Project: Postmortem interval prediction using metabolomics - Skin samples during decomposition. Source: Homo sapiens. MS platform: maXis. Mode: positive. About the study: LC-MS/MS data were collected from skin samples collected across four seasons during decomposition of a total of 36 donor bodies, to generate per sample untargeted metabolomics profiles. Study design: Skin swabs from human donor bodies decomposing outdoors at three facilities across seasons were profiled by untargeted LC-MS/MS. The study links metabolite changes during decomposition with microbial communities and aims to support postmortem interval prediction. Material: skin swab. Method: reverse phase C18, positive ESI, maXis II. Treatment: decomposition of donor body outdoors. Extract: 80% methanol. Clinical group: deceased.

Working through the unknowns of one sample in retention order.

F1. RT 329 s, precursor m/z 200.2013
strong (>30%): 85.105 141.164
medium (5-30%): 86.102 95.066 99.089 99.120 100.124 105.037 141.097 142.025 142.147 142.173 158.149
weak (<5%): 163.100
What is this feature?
Ion formula C12H26NO+; adduct and structure open. This scan alone may not settle the call. Much of the strong signal is not assigned to this ion.

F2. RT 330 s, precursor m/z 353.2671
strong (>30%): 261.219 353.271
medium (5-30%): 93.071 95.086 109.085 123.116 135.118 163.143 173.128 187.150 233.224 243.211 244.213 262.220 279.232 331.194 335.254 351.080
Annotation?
Likely formula C21H36O4 ([M+H]+, ion C21H37O4+). Class: Fatty Acyls. (p = 0.81).
Assigned peaks: m/z 93.071 C7H9+; m/z 95.086 C7H11+; m/z 123.116 C9H15+; m/z 135.118 C10H15+; m/z 187.150 C14H19+; m/z 233.224 C17H29+; m/z 243.211 C18H27+; m/z 261.219 C18H29O+; m/z 279.232 C18H31O2+; m/z 353.271 precursor

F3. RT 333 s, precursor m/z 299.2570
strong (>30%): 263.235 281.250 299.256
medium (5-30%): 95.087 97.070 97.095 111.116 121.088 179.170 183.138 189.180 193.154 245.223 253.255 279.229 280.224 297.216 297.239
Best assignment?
Best ion formula, uncertain: C18H35O3+.
